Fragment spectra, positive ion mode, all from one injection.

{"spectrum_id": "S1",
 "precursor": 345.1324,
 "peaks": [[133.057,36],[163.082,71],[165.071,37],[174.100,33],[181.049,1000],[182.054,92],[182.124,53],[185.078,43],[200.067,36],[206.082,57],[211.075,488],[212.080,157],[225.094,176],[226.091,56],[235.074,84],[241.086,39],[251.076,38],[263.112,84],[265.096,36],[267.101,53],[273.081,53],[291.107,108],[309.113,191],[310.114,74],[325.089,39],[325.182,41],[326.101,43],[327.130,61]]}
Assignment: Best ion formula, uncertain: C19H21O6+. RT 2.7 min.
Peak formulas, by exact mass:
  m/z 309.113 C19H17O4+ (loss of 2 H2O)
  m/z 267.101 C17H15O3+ (loss of C2H6O3)
  m/z 235.074 C16H11O2+
  m/z 211.075 C14H11O2+
  m/z 181.049 C9H9O4+

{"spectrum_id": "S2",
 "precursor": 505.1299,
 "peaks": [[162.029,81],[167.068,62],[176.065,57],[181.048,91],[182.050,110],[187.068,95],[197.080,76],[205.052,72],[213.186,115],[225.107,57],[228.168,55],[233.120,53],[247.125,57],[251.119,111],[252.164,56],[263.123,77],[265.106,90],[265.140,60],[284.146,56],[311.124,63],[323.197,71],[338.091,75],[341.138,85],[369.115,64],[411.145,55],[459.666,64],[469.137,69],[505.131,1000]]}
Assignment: Best ion formula, uncertain: C22H26NaO12+. A better scan would help confirm this. RT 2.8 min.

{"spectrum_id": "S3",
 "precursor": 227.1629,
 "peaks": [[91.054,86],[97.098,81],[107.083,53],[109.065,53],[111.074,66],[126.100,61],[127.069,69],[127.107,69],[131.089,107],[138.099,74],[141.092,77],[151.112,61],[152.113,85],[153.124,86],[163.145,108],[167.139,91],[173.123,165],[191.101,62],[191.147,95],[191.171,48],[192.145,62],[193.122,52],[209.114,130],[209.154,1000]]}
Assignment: Best ion formula, uncertain: C13H23O3+. RT 2.7 min.
Peak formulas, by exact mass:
  m/z 209.154 C13H21O2+ (loss of H2O)
  m/z 193.122 C12H17O2+ (loss of CH6O)
  m/z 151.112 C10H15O+ (loss of C3H8O2)
  m/z 109.065 C7H9O+
  m/z 91.054 C7H7+

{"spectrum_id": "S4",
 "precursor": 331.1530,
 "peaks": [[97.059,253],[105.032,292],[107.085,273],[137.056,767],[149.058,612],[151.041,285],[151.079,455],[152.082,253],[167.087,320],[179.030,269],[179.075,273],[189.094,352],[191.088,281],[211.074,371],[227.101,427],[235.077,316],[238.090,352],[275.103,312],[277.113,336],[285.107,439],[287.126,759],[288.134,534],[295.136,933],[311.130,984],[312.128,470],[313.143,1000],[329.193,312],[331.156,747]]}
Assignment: Ion C19H23O5+, likely [M+H]+ of C19H22O5; structure open. RT 2.8 min.

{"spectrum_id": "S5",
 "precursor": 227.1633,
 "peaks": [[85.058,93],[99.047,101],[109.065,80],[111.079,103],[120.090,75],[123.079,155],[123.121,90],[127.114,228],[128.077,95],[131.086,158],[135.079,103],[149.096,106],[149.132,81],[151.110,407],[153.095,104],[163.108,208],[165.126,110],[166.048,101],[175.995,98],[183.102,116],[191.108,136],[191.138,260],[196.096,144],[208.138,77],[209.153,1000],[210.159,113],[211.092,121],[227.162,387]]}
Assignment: Ion C13H23O3+, likely [M+H]+ of C13H22O3; structure open. RT 2.8 min.
Peak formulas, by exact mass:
  m/z 227.162 C13H23O3+ precursor
  m/z 209.153 C13H21O2+ (loss of H2O)
  m/z 183.102 C10H15O3+ (loss of C3H8)
  m/z 151.110 C10H15O+ (loss of C3H8O2)
  m/z 149.132 C11H17+ (loss of C2H6O3)
  m/z 149.096 C10H13O+ (loss of C3H10O2)
  m/z 131.086 C10H11+ (loss of C3H12O3)
  m/z 123.079 C8H11O+
  m/z 109.065 C7H9O+

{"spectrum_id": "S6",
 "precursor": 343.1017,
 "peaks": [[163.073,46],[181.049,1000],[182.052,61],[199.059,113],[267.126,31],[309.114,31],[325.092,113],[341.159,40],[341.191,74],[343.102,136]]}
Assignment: Ion C15H19O9+, likely [M+H]+ of C15H18O9; structure open. A better scan would help confirm this. RT 2.8 min.
Peak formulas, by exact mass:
  m/z 343.102 C15H19O9+ precursor
  m/z 325.092 C15H17O8+ (loss of H2O)
  m/z 199.059 C9H11O5+
  m/z 181.049 C9H9O4+

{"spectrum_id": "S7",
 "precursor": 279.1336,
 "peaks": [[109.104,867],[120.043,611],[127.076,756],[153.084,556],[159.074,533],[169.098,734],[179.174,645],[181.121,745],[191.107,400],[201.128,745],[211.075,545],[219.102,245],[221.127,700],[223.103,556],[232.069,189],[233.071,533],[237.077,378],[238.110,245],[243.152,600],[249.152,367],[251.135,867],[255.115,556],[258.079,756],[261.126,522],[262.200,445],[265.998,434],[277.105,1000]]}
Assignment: Best ion formula, uncertain: C14H19N2O4+. Another ion of the same compound would help confirm this. RT 2.8 min.

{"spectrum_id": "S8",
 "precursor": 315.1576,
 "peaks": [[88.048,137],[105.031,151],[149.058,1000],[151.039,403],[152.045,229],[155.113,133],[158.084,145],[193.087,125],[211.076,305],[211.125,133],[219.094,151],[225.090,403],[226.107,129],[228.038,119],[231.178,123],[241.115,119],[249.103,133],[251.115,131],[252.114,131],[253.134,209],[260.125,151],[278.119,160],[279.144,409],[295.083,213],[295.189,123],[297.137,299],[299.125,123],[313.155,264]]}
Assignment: The ion is C19H23O4+. A better scan would help confirm this. Much of the strong signal is not assigned to this ion. RT 2.8 min.

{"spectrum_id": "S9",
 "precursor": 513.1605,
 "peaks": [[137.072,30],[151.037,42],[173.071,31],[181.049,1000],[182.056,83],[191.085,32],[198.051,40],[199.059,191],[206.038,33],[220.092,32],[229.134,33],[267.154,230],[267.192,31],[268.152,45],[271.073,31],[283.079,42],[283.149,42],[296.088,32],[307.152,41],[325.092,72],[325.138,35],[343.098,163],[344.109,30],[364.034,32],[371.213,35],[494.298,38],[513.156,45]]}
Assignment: Ion C23H29O13+, likely [M+H]+ of C23H28O13; structure open. Likely class: Tannins. RT 2.8 min.
Peak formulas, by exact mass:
  m/z 513.156 C23H29O13+ precursor
  m/z 325.092 C15H17O8+
  m/z 307.152 C17H23O5+
  m/z 283.079 C13H15O7+
  m/z 199.059 C9H11O5+
  m/z 181.049 C9H9O4+
Candidates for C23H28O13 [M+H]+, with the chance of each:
  0.15 COc1cc(O)cc(OC)c1OC1OC(COC(=O)c2c(OC)cc(O)cc2OC)C(O)C(O)C1O
  0.12 COc1cc(C(=O)OCC2OC(Oc3cc(O)c(OC)c(OC)c3)C(O)C(O)C2O)cc(OC)c1O
  0.03 COc1cc(C(=O)OCC2OC(Oc3c(OC)cc(O)cc3OC)C(O)C(O)C2O)cc(OC)c1O
  0.70 none of these

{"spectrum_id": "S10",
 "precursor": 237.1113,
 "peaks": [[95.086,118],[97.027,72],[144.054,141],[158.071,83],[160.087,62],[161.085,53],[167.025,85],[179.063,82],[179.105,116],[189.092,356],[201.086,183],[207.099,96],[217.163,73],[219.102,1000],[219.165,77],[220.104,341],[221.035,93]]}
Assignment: Best ion formula, uncertain: C13H17O4+. RT 2.8 min.
Peak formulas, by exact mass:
  m/z 219.102 C13H15O3+ (loss of H2O)
  m/z 189.092 C12H13O2+ (loss of CH4O2)
  m/z 179.105 C11H15O2+ (loss of C2H2O2)
  m/z 97.027 C5H5O2+
  m/z 95.086 C7H11+

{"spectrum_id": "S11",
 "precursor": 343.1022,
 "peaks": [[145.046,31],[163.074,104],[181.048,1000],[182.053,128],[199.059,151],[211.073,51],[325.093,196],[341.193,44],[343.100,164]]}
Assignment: Ion C15H19O9+, likely [M+H]+ of C15H18O9; structure open. A better scan would help confirm this. RT 2.8 min.
Peak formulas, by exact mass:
  m/z 343.100 C15H19O9+ precursor
  m/z 325.093 C15H17O8+ (loss of H2O)
  m/z 199.059 C9H11O5+
  m/z 181.048 C9H9O4+
  m/z 163.074 C10H11O2+

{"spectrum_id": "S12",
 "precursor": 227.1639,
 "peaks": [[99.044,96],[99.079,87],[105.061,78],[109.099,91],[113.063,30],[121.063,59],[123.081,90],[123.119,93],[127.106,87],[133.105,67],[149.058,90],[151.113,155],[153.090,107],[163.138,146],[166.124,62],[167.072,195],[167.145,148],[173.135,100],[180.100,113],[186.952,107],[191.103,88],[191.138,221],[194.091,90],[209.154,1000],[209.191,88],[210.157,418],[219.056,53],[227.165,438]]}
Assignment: Ion C13H23O3+, likely [M+H]+ of C13H22O3; structure open. RT 2.8 min.

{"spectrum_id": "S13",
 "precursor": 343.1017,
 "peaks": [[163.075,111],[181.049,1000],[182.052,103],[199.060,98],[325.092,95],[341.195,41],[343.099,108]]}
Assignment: Tentatively COc1cc(C(=O)OCC2OC(O)C(O)C(O)C2O)cc(OC)c1O or a related isomer (C15H20O10, [M+H-H2O]+). Likely class: Tannins. RT 2.8 min.
Peak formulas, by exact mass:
  m/z 343.099 C15H19O9+ precursor
  m/z 325.092 C15H17O8+ (loss of H2O)
  m/z 199.060 C9H11O5+
  m/z 181.049 C9H9O4+
  m/z 163.075 C10H11O2+
Candidates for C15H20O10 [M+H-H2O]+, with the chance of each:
  0.29 COc1cc(C(=O)OCC2OC(O)C(O)C(O)C2O)cc(OC)c1O
  0.09 Benzoic acid + 1O, 2MeO, O-Hex, COc1cc(C(=O)OC2OC(CO)C(O)C(O)C2O)cc(OC)c1O
  0.04 COc1cc(C(=O)OC2C(O)OC(CO)C(O)C2O)cc(OC)c1O
  0.03 COc1cc(C(=O)OCC(O)C(O)C(O)C(O)C=O)cc(OC)c1O (in silico)
  0.55 none of these

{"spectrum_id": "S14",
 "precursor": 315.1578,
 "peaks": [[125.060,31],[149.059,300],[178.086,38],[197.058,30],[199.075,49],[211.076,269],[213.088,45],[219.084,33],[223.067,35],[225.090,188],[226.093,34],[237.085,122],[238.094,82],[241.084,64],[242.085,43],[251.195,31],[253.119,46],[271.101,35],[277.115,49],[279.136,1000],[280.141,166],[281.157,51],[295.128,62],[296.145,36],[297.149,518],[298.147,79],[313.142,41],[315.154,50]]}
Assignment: Ion C19H23O4+, likely [M+H]+ of C19H22O4; structure open. RT 2.7 min.
Peak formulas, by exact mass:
  m/z 297.149 C19H21O3+ (loss of H2O)
  m/z 279.136 C19H19O2+ (loss of 2 H2O)
  m/z 241.084 C15H13O3+ (loss of C4H10O)
  m/z 225.090 C15H13O2+ (loss of C4H10O2)
  m/z 211.076 C14H11O2+
  m/z 199.075 C13H11O2+
  m/z 149.059 C9H9O2+
Candidates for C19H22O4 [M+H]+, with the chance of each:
  0.09 Oc1ccc2cc1-c1cc(ccc1O)CCC(O)CC(O)CC2
  0.04 Oc1ccc2cc1Oc1ccc(cc1)CCC(O)CC(O)CC2
  0.87 none of these

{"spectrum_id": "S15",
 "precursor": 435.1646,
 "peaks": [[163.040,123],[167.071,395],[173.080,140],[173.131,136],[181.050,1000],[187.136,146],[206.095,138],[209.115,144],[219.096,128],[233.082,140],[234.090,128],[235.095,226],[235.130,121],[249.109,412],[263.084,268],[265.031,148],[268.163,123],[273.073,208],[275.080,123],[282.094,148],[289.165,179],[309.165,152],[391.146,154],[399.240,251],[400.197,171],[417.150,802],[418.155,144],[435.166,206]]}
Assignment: Ion C22H27O9+, likely [M+H]+ of C22H26O9; structure open. RT 2.8 min.

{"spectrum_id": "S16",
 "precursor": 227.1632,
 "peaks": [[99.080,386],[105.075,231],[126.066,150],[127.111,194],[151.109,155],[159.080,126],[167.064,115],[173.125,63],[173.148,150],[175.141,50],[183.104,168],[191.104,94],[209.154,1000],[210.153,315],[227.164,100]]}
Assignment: Best ion formula, uncertain: C13H23O3+. RT 2.8 min.
Peak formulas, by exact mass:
  m/z 227.164 C13H23O3+ precursor
  m/z 209.154 C13H21O2+ (loss of H2O)
  m/z 127.111 C8H15O+
  m/z 99.080 C6H11O+
Candidates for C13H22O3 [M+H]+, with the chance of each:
  0.08 2,2,4,4-tetramethylhexane-1,3,5-tricarbaldehyde, CC(C=O)C(C)(C)C(C=O)C(C)(C)CC=O
  0.05 4,6,6-trimethyl-4-(2-oxopropyl)heptane-2,5-dione, CC(=O)CC(C)(CC(C)=O)C(=O)C(C)(C)C
  0.03 CC1CCC2(O)C(C)(C)CC(=O)CC2(C)O1
  0.03 CC12CCC(O)C(C)(C)C13CCC(C2)OO3
  0.81 none of these

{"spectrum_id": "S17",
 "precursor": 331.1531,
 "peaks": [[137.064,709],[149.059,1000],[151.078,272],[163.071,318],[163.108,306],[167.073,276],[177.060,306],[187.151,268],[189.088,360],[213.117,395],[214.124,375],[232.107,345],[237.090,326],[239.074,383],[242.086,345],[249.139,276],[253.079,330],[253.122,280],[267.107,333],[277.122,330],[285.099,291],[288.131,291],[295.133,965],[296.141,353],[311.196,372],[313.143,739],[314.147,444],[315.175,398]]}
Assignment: Ion C19H23O5+, likely [M+H]+ of C19H22O5; structure open. Much of the strong signal is not assigned to this ion. RT 2.8 min.

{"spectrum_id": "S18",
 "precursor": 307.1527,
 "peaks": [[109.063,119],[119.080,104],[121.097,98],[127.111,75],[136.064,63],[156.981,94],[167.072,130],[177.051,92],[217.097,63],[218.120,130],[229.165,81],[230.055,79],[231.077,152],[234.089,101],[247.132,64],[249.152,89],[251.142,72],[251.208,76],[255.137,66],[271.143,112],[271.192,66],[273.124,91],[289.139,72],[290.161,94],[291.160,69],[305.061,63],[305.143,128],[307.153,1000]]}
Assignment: Best ion formula, uncertain: C15H24NaO5+. A better scan would help confirm this. RT 2.8 min.

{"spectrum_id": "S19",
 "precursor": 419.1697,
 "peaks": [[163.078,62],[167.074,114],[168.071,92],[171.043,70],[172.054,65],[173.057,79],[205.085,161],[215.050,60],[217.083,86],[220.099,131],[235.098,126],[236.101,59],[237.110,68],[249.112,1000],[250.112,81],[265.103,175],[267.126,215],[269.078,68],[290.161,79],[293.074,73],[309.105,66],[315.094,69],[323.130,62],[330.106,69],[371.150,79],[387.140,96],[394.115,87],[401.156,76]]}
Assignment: The ion is C22H27O8+. A better scan would help confirm this. RT 2.7 min.
Peak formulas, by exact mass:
  m/z 401.156 C22H25O7+ (loss of H2O)
  m/z 371.150 C21H23O6+ (loss of CH4O2)
  m/z 249.112 C14H17O4+
  m/z 237.110 C13H17O4+
  m/z 235.098 C13H15O4+
  m/z 205.085 C12H13O3+
  m/z 171.043 C11H7O2+
Candidates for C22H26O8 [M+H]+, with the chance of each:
  0.21 syringaresinol, COc1cc(C2OCC3C(c4cc(OC)c(O)c(OC)c4)OCC23)cc(OC)c1O
  0.03 COc1cc2c(c(OC)c1O)OCC1Cc3cc(OC)c(O)c(OC)c3C2C1CO
  0.76 none of these

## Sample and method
Mass spectrometer: maXis
Run details: run type: blank
Study: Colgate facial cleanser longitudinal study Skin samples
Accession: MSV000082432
